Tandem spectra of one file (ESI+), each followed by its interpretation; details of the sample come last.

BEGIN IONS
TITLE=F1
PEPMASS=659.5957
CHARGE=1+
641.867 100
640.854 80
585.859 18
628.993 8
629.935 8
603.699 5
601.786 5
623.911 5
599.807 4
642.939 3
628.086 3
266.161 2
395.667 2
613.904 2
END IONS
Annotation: Composition C43H79O4+; not identified further. This scan alone may not settle the call. Elutes at 3739 s.

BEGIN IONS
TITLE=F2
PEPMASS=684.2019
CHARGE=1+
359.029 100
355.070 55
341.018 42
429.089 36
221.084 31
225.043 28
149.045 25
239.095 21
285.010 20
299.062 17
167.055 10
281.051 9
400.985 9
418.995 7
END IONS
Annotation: Likely siloxane background ion. (p = 0.95). Elutes at 3698 s.

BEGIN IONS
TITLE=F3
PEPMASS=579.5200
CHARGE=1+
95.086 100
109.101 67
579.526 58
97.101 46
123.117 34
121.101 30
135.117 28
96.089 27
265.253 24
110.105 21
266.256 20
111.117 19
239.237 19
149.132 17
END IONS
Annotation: Small ions: 149.132 C11H17+, 135.117 C10H15+, 123.117 C9H15+, 121.101 C9H13+, 111.117 C8H15+, 109.101 C8H13+, 97.101 C7H13+, 95.086 C7H11+. Elutes at 3720 s.

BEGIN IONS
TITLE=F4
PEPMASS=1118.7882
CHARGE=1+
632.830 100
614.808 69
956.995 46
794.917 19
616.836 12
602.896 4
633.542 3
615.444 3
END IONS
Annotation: Composition C60H112NO17+; not identified further. This scan alone may not settle the call. Some main peaks are unassigned, so the spectrum may be mixed. Elutes at 3729 s.

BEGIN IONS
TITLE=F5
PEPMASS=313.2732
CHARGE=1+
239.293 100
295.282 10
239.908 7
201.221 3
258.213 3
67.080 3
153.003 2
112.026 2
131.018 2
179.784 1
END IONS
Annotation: Composition C19H37O3+; not identified further. This scan alone may not settle the call. Some main peaks are unassigned, so the spectrum may be mixed. Elutes at 3699 s.

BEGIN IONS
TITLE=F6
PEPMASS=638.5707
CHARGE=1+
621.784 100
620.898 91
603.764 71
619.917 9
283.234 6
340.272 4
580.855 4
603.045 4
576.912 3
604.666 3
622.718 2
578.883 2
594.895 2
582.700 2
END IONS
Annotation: Composition C39H76NO5+; not identified further. This scan alone may not settle the call. Some main peaks are unassigned, so the spectrum may be mixed. Elutes at 3720 s.

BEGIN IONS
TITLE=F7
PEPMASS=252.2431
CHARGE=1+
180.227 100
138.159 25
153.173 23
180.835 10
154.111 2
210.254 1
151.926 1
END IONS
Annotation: Composition C15H30N3+; not identified further. This scan alone may not settle the call. Some main peaks are unassigned, so the spectrum may be mixed. Elutes at 3712 s.

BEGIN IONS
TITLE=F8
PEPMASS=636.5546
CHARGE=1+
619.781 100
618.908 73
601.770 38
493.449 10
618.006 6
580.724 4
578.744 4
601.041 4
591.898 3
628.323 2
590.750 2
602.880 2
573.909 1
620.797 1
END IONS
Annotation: Tentative composition C39H74NO5+. This scan alone may not settle the call. Elutes at 3697 s.

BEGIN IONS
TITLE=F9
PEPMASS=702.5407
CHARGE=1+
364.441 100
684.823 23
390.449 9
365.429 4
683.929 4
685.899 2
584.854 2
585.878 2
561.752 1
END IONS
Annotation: Tentative composition C39H77NO7P+. Some main peaks are unassigned, so the spectrum may be mixed. Elutes at 3700 s.

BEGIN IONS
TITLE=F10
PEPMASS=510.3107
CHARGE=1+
510.311 100 C33H40N3O2+ precursor
248.165 48 C15H22NO2+
132.081 31 C9H10N+
136.039 12 C7H6NO2+
398.186 7 C25H24N3O2+
300.326 2
296.331 1
END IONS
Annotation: [M+H]+ of C33H39N3O2, probably Cyasorb, CCCCCCCCOc1ccc(-c2nc(-c3ccc(C)cc3C)nc(-c3ccc(C)cc3C)n2)c(O)c1. Class: Phenol ethers. (p = 0.82). Elutes at 3699 s.
Structure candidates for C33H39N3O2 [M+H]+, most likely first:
Cyasorb, CCCCCCCCOc1ccc(-c2nc(-c3ccc(C)cc3C)nc(-c3ccc(C)cc3C)n2)c(O)c1 (0.82)
CCCCC(CC)COc1ccc(-c2nc(-c3ccc(C)cc3C)nc(-c3ccc(C)cc3C)n2)c(O)c1 (0.03)
other (0.15)

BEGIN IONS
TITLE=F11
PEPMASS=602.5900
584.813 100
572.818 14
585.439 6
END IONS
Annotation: Tentative composition C40H76NO2+. This scan alone may not settle the call. Some main peaks are unassigned, so the spectrum may be mixed. Elutes at 3733 s.

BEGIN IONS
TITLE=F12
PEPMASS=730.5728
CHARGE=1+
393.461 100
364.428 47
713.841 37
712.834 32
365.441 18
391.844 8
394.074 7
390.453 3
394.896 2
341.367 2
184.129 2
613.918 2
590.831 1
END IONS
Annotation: Tentative composition C41H81NO7P+. This scan alone may not settle the call. Some main peaks are unassigned, so the spectrum may be mixed. Elutes at 3717 s.

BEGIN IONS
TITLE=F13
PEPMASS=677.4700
565.344 100 C35H50O4P+
621.407 60 C39H58O4P+ (loss of C4H8)
509.281 9 C31H42O4P+
439.203 6 C26H32O4P+
495.266 2
END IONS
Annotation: Tentative composition C43H66O4P+. (p = 0.52). Elutes at 3727 s.

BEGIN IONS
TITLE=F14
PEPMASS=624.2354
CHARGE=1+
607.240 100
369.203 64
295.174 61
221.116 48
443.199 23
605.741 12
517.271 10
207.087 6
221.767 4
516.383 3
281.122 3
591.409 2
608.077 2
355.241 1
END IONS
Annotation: Likely siloxane background ion. This scan alone may not settle the call. (p = 0.93). Elutes at 3729 s.

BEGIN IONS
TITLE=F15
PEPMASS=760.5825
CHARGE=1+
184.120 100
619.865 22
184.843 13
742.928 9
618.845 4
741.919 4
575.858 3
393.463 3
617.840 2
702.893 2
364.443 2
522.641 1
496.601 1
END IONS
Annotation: Tentative composition C42H83NO8P+. This scan alone may not settle the call. Some main peaks are unassigned, so the spectrum may be mixed. Elutes at 3704 s.

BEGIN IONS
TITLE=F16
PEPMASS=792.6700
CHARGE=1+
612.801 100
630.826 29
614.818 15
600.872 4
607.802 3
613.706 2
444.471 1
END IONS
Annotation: Composition C48H90NO7+; not identified further. This scan alone may not settle the call. Some main peaks are unassigned, so the spectrum may be mixed. Elutes at 3711 s.

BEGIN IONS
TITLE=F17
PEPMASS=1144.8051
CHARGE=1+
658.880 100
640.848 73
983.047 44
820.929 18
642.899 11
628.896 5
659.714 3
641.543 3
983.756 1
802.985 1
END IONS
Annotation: Tentative composition C62H114NO17+. This scan alone may not settle the call. Some main peaks are unassigned, so the spectrum may be mixed. Elutes at 3721 s.

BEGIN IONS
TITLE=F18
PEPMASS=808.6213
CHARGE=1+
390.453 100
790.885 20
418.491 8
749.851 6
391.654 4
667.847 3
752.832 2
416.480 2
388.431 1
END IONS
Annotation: Tentative composition C47H87NO7P+. This scan alone may not settle the call. Some main peaks are unassigned, so the spectrum may be mixed. Elutes at 3743 s.

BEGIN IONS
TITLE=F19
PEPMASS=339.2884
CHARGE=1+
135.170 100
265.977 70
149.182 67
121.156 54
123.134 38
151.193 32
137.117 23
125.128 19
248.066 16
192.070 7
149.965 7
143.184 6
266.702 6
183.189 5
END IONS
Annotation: Composition C21H39O3+; not identified further. This scan alone may not settle the call. Some main peaks are unassigned, so the spectrum may be mixed. Elutes at 3712 s.

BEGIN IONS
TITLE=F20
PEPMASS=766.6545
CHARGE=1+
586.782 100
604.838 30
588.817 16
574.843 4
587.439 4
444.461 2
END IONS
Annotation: Composition C46H88NO7+; not identified further. This scan alone may not settle the call. Some main peaks are unassigned, so the spectrum may be mixed. Elutes at 3715 s.

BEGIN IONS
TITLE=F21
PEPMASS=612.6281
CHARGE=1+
612.628 100 C39H82NO3+ precursor
384.384 80 C24H50NO2+
412.415 49 C26H54NO2+
356.352 36 C22H46NO2+
338.378 26 C23H48N+
454.462 26 C29H60NO2+
426.431 16 C27H56NO2+
366.409 16 C25H52N+
408.456 15 C28H58N+
310.347 13 C21H44N+
594.618 13 C39H80NO2+ (loss of H2O)
398.399 11 C25H52NO2+
324.362 9 C22H46N+
380.424 9 C26H54N+
END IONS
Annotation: Tentative composition C39H82NO3+. (p = 0.77). Elutes at 3737 s.

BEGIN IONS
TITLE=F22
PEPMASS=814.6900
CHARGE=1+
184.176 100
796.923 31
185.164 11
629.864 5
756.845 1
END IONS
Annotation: Tentative composition C51H92NO6+. Some main peaks are unassigned, so the spectrum may be mixed. Elutes at 3735 s.

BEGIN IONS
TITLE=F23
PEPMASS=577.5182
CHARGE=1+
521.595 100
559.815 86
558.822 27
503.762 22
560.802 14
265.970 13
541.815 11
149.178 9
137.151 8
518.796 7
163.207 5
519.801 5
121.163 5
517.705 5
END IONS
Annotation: Composition C37H69O4+; not identified further. This scan alone may not settle the call. Elutes at 3706 s.

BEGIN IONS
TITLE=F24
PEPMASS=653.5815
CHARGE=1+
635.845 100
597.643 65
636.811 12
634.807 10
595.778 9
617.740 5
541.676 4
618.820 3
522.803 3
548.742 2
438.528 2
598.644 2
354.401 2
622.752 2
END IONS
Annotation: Likely inorganic or metal-containing ion. (p = 0.80). Elutes at 3718 s.

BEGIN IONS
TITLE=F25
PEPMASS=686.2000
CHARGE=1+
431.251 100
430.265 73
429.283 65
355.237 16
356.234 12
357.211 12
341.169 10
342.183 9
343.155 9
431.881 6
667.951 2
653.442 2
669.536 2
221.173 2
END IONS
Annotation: Likely siloxane background ion. This scan alone may not settle the call. (p = 0.93). Elutes at 3698 s.

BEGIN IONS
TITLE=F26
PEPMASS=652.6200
634.611 100 C41H80NO3+ (loss of H2O)
300.289 35 C18H38NO2+
282.279 33 C18H36NO+
264.268 20 C18H34N+
318.300 17 C18H40NO3+
616.601 15 C41H78NO2+ (loss of 2 H2O)
265.252 6 C18H33O+
335.330 4 C23H43O+
286.274 4
268.263 3
311.294 3
394.368 2
252.268 2
297.278 2
END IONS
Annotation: A weak lead: Cer 41:1;O3, C41H81NO4, [M+H]+. (p = 0.54). Elutes at 3727 s.

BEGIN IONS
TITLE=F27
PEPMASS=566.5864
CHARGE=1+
566.586 100 C37H76NO2+ precursor
267.268 63 C18H35O+
548.577 9 C37H74NO+ (loss of H2O)
310.310 5 C20H40NO+
300.326 5 C19H42NO+
537.580 5
296.331 3 C20H42N+
239.237 2
211.205 2
282.279 2
295.300 2
95.086 2
109.101 1
298.310 1
END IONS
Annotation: Ion C37H76NO2+, likely [M+H]+ of C37H75NO2; structure open. This scan alone may not settle the call. (p = 0.84). Elutes at 3714 s.

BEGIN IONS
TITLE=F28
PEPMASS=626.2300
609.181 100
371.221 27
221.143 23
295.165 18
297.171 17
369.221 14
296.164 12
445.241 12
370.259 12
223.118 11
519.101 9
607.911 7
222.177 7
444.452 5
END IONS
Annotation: Likely siloxane background ion. This scan alone may not settle the call. (p = 0.93). Elutes at 3730 s.

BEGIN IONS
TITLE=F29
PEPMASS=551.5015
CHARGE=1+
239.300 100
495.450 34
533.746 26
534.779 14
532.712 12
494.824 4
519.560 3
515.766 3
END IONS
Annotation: Tentative composition C35H67O4+. This scan alone may not settle the call. Elutes at 3696 s.

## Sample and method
Organism or sample type: Homo sapiens
Acquired on: LTQ Orbitrap Velos
Preparation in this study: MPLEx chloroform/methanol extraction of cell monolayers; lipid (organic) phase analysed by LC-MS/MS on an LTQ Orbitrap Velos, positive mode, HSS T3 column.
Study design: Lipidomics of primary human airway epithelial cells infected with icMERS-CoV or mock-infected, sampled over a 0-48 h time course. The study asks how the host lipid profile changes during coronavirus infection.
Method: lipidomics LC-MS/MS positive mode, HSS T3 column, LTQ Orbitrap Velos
Time: 12 h
Material: primary human airway epithelial cells
Treatment: mock infection
Title: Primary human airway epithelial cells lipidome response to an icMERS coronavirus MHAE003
